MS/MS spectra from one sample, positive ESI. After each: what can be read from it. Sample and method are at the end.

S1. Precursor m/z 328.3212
(81.070,0.07) "C6H9+"|(83.086,0.05) "C6H11+"|(85.102,0.09) "C6H13+"|(91.872,0.04)|(91.924,0.06)|(95.086,0.19) "C7H11+"|(97.101,0.07) "C7H13+"|(109.101,0.07) "C8H13+"|(127.966,0.04)|(169.214,0.04)|(263.892,0.17)|(282.279,0.09) "C18H36NO+ (loss of C2H6O)"|(301.280,0.04)|(310.310,0.19) "C20H40NO+ (loss of H2O)"|(311.294,0.68) "C20H39O2+ (loss of NH3)"|(328.322,1.00) "C20H42NO2+ (precursor)"
-> Likely NAE 18:0, CCCCCCCCCCCCCCCCCC(=O)NCCO or a close isomer (C20H41NO2, [M+H]+). Class: Organonitrogen compounds. RT 11.5 min.
Ranked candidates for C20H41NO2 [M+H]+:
NAE 18:0, CCCCCCCCCCCCCCCCCC(=O)NCCO, p=79%
none of these, p=21%

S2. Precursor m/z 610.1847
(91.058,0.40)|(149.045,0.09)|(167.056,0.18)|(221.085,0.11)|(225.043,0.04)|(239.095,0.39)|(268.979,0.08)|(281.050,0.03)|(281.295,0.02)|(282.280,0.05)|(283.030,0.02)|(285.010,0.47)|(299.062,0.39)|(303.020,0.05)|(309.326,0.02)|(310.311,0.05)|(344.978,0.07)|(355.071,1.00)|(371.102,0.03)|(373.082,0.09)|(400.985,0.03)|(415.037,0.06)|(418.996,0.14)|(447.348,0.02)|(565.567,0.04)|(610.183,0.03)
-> Reads as siloxane background ion. RT 11.5 min.

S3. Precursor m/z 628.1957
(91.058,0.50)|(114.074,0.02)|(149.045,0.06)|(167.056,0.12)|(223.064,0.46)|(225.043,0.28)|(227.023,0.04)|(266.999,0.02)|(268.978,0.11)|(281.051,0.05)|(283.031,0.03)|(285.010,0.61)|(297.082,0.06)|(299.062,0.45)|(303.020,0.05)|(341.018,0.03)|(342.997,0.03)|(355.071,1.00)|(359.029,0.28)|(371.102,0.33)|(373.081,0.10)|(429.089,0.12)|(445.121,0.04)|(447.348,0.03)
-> Reads as siloxane background ion. RT 11.5 min.

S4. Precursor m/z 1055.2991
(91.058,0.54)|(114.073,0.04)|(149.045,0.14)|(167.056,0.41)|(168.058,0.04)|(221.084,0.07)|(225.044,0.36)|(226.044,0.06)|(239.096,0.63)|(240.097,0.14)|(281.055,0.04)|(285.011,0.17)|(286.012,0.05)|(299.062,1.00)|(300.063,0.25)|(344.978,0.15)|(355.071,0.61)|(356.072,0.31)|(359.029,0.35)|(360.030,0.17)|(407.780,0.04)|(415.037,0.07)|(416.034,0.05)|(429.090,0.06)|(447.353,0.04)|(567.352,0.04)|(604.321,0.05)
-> Reads as siloxane background ion. RT 11.5 min.

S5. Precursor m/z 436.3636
(85.102,0.14) "C6H13+"|(87.044,0.03)|(89.060,0.69)|(107.070,0.07) "C4H11O3+"|(133.086,0.36)|(151.097,0.10) "C6H15O4+"|(163.096,0.04)|(177.112,0.09)|(195.123,1.00) "C8H19O5+"|(205.107,0.04)|(223.118,0.19) "C9H19O6+"|(391.346,0.02)|(391.962,0.02)|(426.113,0.02)
-> C23H50NO6+; most likely C23H46O6 as [M+NH4]+. No structure assigned. Class: Carboxylic acids and derivatives. RT 11.5 min.
Ranked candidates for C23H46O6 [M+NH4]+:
CCCCCCCCCCCCCCOCCOCCOCCOCCOC=O (in silico), p=14%
none of these, p=86%

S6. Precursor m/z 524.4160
(83.086,0.02)|(85.101,0.19) "C6H13+"|(87.044,0.02)|(89.060,1.00)|(97.101,0.03)|(111.117,0.02)|(133.086,0.65)|(177.113,0.19)|(195.122,0.02)|(205.108,0.03)|(239.150,0.03)|(283.176,0.33) "C12H27O7+"|(283.284,0.04)|(285.280,0.04) "C18H37O2+"|(479.395,0.25) "C26H55O7+ (loss of CH3NO)"|(488.941,0.02)|(524.420,0.15) "C27H58NO8+ (precursor)"
-> C27H58NO8+; most likely C27H54O8 as [M+NH4]+. No structure assigned. RT 11.5 min.

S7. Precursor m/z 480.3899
(80.877,0.03)|(83.086,0.04) "C6H11+"|(85.101,0.17) "C6H13+"|(87.044,0.16) "C4H7O2+"|(89.060,0.98)|(97.102,0.03)|(121.086,0.19) "C5H13O3+"|(131.070,0.16) "C6H11O3+"|(133.086,0.99)|(149.024,0.05)|(151.097,0.05) "C6H15O4+"|(177.112,0.16)|(195.122,0.04) "C8H19O5+"|(207.123,0.12) "C9H19O5+"|(236.068,0.03)|(239.149,1.00) "C10H23O6+"|(251.881,0.04)|(267.144,0.05) "C11H23O7+"
-> Ion formula probably C25H54NO7+. RT 11.5 min.

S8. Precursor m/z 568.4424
(85.102,0.08) "C6H13+"|(89.060,0.56) "C4H9O2+"|(133.086,0.23) "C6H13O3+"|(177.113,0.07) "C8H17O4+"|(185.222,0.06)|(281.296,0.32)|(282.279,1.00) "C18H36NO+"|(299.306,0.29)|(537.536,0.27)
-> Ion formula probably C29H62NO9+. RT 11.5 min.

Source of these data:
Source given for the study: environmental samples
Mass spectrometer: Q-Exactive
Preparation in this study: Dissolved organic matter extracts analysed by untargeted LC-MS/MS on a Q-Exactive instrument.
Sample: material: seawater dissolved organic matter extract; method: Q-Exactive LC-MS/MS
Study: DOM Scripps Pier - 02162016
